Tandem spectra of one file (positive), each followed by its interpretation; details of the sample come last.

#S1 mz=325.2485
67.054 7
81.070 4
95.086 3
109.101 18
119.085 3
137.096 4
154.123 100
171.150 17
Likely formula C18H32N2O3 ([M+H]+, ion C18H33N2O3+). Estimated probability 0.86. RT 13.7 min.
Peak formulas, by exact mass: 67.054 C5H7+; 109.101 C8H13+; 137.096 C9H13O+; 154.123 C9H16NO+; 171.150 C9H19N2O+

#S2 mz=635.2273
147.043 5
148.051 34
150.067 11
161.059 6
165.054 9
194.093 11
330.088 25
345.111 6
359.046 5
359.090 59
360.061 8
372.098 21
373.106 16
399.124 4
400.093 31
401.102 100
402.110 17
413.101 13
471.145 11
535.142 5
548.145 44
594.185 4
Formula candidates: C24H40N2NaO16+ 0.08. RT 13.7 min.

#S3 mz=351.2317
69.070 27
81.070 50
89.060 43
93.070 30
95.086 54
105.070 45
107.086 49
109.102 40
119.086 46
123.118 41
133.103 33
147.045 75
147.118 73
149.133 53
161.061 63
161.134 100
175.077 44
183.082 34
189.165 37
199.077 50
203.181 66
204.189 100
Low-mass fragments fit 81.070 C6H9+, 69.070 C5H9+. RT 14.5 min.

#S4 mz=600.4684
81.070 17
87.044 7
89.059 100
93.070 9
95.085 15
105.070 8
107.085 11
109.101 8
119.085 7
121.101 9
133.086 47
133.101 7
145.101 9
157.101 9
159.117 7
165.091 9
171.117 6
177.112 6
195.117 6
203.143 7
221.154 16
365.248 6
[M+NH4]+ of C30H62O10; probably Polidocanol, CCCCCCCCCCCCOCCOCCOCCOCCOCCOCCOCCOCCOCCO or a near isomer. Estimated probability 0.77. RT 14.5 min.
Possible structures for C30H62O10 [M+NH4]+ (probability): Polidocanol, CCCCCCCCCCCCOCCOCCOCCOCCOCCOCCOCCOCCOCCO: 0.77; CCCCCCCCCCCCC(O)COCCOCCOCCOCCOCCOCCOCCOCCO: 0.03; none of these: 0.20
Peak formulas, by exact mass: 81.070 C6H9+; 87.044 C4H7O2+; 89.059 C4H9O2+; 93.070 C7H9+; 95.085 C7H11+; 105.070 C8H9+; 107.085 C8H11+; 109.101 C8H13+; 119.085 C9H11+; 121.101 C9H13+; 133.086 C6H13O3+; 133.101 C10H13+; 145.101 C11H13+; 157.101 C12H13+; 159.117 C12H15+; 165.091 C10H13O2+; 171.117 C13H15+; 177.112 C8H17O4+; 195.117 C15H15+; 203.143 C14H19O+; 221.154 C14H21O2+

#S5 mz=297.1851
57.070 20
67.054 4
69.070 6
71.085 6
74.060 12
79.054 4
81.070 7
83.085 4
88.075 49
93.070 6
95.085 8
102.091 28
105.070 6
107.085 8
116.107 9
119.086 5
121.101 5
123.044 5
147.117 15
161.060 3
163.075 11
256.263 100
Tentative composition C20H25O2+. This spectrum alone may not be enough to confirm it. Some main peaks are unassigned, so the spectrum may be mixed. RT 14.6 min.

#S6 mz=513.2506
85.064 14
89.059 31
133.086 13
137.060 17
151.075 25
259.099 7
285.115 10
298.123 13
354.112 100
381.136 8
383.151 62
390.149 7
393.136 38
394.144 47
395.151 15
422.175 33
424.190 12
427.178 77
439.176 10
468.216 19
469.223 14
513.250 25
Low-mass fragments fit 151.075 C9H11O2+, 137.060 C8H9O2+, 133.086 C6H13O3+, 89.059 C4H9O2+, 85.064 C5H9O+. RT 14.7 min.

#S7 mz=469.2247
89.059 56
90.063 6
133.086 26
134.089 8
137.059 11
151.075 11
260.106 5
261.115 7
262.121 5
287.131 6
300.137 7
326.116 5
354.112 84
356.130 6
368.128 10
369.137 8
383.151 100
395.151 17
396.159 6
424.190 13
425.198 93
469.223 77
Low-mass fragments fit 137.059 C8H9O2+, 133.086 C6H13O3+, 89.059 C4H9O2+. RT 14.8 min.

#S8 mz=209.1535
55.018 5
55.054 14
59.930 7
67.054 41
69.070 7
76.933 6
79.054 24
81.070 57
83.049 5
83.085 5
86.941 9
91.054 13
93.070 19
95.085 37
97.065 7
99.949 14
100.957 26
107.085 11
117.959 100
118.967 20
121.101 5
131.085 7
The ion is C13H21O2+. Estimated probability 1.00. RT 15.2 min.
Peak formulas, by exact mass: 55.018 C3H3O+; 55.054 C4H7+; 67.054 C5H7+; 69.070 C5H9+; 79.054 C6H7+; 81.070 C6H9+; 83.049 C5H7O+; 83.085 C6H11+; 91.054 C7H7+; 93.070 C7H9+; 95.085 C7H11+; 97.065 C6H9O+; 107.085 C8H11+; 121.101 C9H13+ (loss of C4H8O2); 131.085 C10H11+ (loss of C3H10O2)

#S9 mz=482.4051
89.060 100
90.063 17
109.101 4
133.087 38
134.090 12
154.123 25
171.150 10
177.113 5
Tentative composition C25H56NO7+. This spectrum alone may not be enough to confirm it. Estimated probability 0.79. RT 15.6 min.
Possible structures for C25H52O7 [M+NH4]+ (probability): CCCCCCCCCCCCCOCCOCCOCCOCCOCCOCCO: 0.18; CCCCCCCCCCCC(C)OCCOCCOCCOCCOCCOCCO (in silico): 0.04; none of these: 0.78
Peak formulas, by exact mass: 109.101 C8H13+

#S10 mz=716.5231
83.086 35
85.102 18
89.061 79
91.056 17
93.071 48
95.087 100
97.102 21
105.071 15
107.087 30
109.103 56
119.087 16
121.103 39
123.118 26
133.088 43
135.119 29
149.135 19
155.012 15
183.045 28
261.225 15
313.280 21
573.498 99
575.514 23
Tentative composition C39H75NO8P+. RT 15.8 min.

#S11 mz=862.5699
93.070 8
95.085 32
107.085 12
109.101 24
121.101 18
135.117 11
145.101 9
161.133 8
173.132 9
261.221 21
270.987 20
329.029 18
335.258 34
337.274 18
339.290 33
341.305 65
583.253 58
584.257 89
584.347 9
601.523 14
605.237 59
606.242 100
Low-mass fragments fit 173.132 C13H17+, 161.133 C12H17+, 145.101 C11H13+, 121.101 C9H13+, 109.101 C8H13+, 107.085 C8H11+, 95.085 C7H11+, 93.070 C7H9+. RT 15.9 min.

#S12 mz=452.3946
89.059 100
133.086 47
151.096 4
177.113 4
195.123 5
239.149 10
[M+NH4]+ of C24H50O6; a weak lead is CCCCCCCCCCCCCCOCCOCCOCCOCCOCCO or something close to it. Likely class: Organooxygen compounds. Estimated probability 0.52. RT 16.2 min.
Possible structures for C24H50O6 [M+NH4]+ (probability): CCCCCCCCCCCCCCOCCOCCOCCOCCOCCO: 0.43; none of these: 0.57
Peak formulas, by exact mass: 195.123 C8H19O5+; 239.149 C10H23O6+

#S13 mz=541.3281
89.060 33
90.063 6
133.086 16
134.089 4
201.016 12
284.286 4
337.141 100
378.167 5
Low-mass fragments fit 133.086 C6H13O3+, 89.060 C4H9O2+. Formula candidates: C29H50O7P+ 0.48. RT 16.6 min.

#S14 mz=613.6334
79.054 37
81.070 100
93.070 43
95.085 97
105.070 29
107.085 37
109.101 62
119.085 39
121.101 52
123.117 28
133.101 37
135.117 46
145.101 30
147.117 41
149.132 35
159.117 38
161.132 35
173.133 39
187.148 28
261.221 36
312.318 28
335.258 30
Low-mass fragments fit 161.132 C12H17+, 159.117 C12H15+, 149.132 C11H17+, 147.117 C11H15+, 145.101 C11H13+, 135.117 C10H15+, 133.101 C10H13+, 123.117 C9H15+, 121.101 C9H13+, 119.085 C9H11+, 109.101 C8H13+, 107.085 C8H11+, 105.070 C8H9+, 95.085 C7H11+, 93.070 C7H9+, 81.070 C6H9+, 79.054 C6H7+. RT 17.3 min.

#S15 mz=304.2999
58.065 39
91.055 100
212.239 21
[M]+ of C21H38N: Benzododecinium, CCCCCCCCCCCC[N+](C)(C)Cc1ccccc1, or an isomer much like it. Likely class: Benzene and substituted derivatives. Estimated probability 0.96. RT 18.1 min.
Possible structures for C21H38N [M]+ (probability): Benzododecinium, CCCCCCCCCCCC[N+](C)(C)Cc1ccccc1: 0.48; none of these: 0.52
Peak formulas, by exact mass: 58.065 C3H8N+; 91.055 C7H7+

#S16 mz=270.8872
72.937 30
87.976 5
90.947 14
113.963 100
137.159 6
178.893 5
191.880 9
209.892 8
Reads as inorganic or metal-containing ion. Estimated probability 0.80. RT 18.8 min.

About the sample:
Species: Piper
MS platform: Orbitrap ID-X
Preparation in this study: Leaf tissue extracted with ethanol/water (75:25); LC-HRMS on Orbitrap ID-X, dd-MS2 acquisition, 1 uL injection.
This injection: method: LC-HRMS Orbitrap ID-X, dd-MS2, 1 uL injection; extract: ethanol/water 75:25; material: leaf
Title: Piper Plants LC-HRMS Screening
Tags: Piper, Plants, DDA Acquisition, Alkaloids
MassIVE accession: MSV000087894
